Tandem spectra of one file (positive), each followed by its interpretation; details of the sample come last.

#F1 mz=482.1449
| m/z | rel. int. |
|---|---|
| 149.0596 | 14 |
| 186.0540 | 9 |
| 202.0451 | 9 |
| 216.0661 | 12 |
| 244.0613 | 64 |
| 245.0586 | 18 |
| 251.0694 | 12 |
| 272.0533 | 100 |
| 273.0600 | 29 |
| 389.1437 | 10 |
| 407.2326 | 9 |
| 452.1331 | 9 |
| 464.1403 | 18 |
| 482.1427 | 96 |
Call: Ion C25H24NO9+, likely [M+H]+ of C25H23NO9; structure open. This scan alone may not settle the call. Estimated probability 0.90. Retention time: 5.3 min.
Fragment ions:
  149.0596 C9H9O2+
  186.0540 C11H8NO2+
  216.0661 C12H10NO3+
  244.0613 C13H10NO4+
  245.0586 C17H9O2+
  251.0694 C16H11O3+
  272.0533 C14H10NO5+
  273.0600 C11H13O8+
  452.1331 C24H22NO8+
  482.1427 C25H24NO9+ precursor

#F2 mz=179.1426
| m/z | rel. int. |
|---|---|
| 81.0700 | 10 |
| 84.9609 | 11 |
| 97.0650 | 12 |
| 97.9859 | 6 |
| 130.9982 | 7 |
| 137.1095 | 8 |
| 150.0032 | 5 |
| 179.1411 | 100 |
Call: Tentative composition C12H19O+. Retention time: 5.3 min.

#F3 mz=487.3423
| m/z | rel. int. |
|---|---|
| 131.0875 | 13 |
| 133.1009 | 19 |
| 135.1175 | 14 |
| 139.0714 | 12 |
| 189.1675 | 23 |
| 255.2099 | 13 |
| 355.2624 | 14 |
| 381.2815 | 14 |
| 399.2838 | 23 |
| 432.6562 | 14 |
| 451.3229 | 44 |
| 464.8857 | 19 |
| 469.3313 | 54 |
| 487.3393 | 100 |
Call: Ion formula C30H47O5+; adduct and structure open. Retention time: 5.3 min.

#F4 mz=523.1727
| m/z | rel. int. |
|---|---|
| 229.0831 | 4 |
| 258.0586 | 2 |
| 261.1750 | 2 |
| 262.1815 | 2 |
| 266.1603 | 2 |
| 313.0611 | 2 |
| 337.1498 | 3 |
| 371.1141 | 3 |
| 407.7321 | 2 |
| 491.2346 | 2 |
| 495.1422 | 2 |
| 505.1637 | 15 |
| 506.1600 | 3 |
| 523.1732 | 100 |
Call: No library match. No formula scored well. Precursor loses H2O to 505.1637, C2H4 to 495.1422. Retention time: 5.7 min.

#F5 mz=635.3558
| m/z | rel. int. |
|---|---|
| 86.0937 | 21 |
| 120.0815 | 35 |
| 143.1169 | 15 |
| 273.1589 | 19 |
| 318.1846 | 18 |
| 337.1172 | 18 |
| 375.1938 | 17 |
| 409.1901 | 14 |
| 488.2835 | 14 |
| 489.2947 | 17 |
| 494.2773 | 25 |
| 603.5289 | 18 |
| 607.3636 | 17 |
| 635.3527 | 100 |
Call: Tentative composition C34H47N6O6+. Estimated probability 0.57. Retention time: 5.7 min.
Fragment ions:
  120.0815 C8H10N+
  143.1169 C7H15N2O+
  273.1589 C16H21N2O2+
  318.1846 C22H24NO+
  409.1901 C22H25N4O4+
  607.3636 C33H47N6O5+
  635.3527 C34H47N6O6+ precursor

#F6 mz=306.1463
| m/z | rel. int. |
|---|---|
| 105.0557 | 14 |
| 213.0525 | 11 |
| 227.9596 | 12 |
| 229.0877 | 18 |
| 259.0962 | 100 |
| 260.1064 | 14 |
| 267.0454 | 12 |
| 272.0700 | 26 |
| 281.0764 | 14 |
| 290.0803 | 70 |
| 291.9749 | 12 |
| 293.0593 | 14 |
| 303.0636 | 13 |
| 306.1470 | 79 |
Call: Ion formula C18H21NNaO2+; adduct and structure open. This ion alone may not settle the call. Retention time: 5.9 min.

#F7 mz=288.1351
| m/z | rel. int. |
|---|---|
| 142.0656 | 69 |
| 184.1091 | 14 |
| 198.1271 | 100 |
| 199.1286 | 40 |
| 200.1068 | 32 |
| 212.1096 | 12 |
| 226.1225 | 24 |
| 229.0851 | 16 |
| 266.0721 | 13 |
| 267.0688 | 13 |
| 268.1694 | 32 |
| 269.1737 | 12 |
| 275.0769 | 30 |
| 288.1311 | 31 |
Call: Tentative composition C18H19NNaO+. This ion alone may not settle the call. Estimated probability 0.81. Retention time: 5.9 min.
Fragment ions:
  142.0656 C10H8N+
  184.1091 C11H15NNa+
  198.1271 C14H16N+
  200.1068 C13H14NO+
  226.1225 C15H16NO+

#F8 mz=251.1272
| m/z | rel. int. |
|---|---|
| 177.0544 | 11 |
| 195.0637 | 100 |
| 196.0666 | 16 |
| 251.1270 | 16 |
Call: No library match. Tentative formulas, best first: C14H19O4+ (score 0.75, explains 49%). The first would be C14H18O4 as [M+H]+. Assuming C14H19O4+: fragments: 195.0637 C10H11O4+, 177.0544 C10H9O3+. Precursor loses C4H8 to 195.0637. Retention time: 6.1 min.

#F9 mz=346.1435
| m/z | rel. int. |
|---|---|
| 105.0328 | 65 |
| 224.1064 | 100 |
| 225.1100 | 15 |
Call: Ion C22H20NO3+, likely [M+H]+ of C22H19NO3; structure open. Estimated probability 0.83. Retention time: 6.3 min.
Candidates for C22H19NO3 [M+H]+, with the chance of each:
  (2-benzamido-1-phenylethyl) benzoate, O=C(NCC(OC(=O)c1ccccc1)c1ccccc1)c1ccccc1 (0.30)
  something else (0.70)
Fragment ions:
  105.0328 C7H5O+
  224.1064 C15H14NO+

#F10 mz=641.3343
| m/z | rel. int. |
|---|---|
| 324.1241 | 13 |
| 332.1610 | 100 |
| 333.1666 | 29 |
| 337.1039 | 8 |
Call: [2M+Na]+ of C20H23NO2; best candidate, uncertain: Hortiamide, CC(C)=CCOc1ccc(CCNC(=O)c2ccccc2)cc1. Likely class: Benzene and substituted derivatives. This ion alone may not settle the call. Estimated probability 0.68. Retention time: 6.6 min.
Fragment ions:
  324.1241 C19H18NO4+

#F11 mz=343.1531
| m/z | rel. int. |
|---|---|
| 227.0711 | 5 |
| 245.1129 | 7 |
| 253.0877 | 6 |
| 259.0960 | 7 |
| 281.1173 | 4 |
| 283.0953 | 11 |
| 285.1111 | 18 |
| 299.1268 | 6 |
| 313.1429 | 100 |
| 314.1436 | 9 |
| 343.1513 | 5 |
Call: Tentative composition C20H23O5+. Estimated probability 0.84. Retention time: 6.7 min.
Fragment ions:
  227.0711 C14H11O3+
  253.0877 C16H13O3+
  259.0960 C15H15O4+
  281.1173 C18H17O3+
  283.0953 C17H15O4+
  285.1111 C17H17O4+
  299.1268 C18H19O4+
  313.1429 C19H21O4+
  343.1513 C20H23O5+ precursor

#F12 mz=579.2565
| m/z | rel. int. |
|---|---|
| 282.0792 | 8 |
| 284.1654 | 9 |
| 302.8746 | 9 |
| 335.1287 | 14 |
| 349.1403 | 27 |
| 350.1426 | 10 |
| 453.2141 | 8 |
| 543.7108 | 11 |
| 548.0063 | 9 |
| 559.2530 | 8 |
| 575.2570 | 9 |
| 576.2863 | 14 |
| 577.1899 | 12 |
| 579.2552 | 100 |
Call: Ion formula C31H40NaO9+; adduct and structure open. This ion alone may not settle the call. Retention time: 6.7 min.

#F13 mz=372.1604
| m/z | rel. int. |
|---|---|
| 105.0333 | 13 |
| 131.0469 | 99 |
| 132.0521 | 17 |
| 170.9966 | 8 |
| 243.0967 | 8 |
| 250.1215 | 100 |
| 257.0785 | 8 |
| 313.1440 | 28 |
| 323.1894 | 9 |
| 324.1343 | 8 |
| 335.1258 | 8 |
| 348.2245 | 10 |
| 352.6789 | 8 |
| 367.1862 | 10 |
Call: Tentative composition C24H22NO3+. Estimated probability 0.59. Retention time: 6.8 min.
Fragment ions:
  105.0333 C7H5O+
  250.1215 C17H16NO+

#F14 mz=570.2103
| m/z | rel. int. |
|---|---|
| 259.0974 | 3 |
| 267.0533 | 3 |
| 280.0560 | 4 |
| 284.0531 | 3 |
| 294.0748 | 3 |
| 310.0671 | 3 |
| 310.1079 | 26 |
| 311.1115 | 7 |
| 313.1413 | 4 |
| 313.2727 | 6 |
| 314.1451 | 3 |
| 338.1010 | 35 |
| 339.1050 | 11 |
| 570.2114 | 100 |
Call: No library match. Tentative formulas, best first: C26H37NO11P+ (score 0.43, explains 100%). Retention time: 7.0 min.

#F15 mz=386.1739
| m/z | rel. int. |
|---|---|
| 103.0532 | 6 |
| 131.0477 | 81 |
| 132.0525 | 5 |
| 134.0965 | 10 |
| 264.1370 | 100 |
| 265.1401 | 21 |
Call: Ion C25H24NO3+, likely [M+H]+ of C25H23NO3; structure open. Estimated probability 0.81. Retention time: 7.1 min.
Fragment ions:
  103.0532 C8H7+
  131.0477 C9H7O+
  134.0965 C9H12N+
  264.1370 C18H18NO+

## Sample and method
Sample origin: Citrus sinensis
Acquired on: maXis 4G
Preparation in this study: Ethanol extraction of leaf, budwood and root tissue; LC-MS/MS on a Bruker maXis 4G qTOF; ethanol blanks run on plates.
Extract: ethanol
Material: Roots
Strain: Hamlin scion
Data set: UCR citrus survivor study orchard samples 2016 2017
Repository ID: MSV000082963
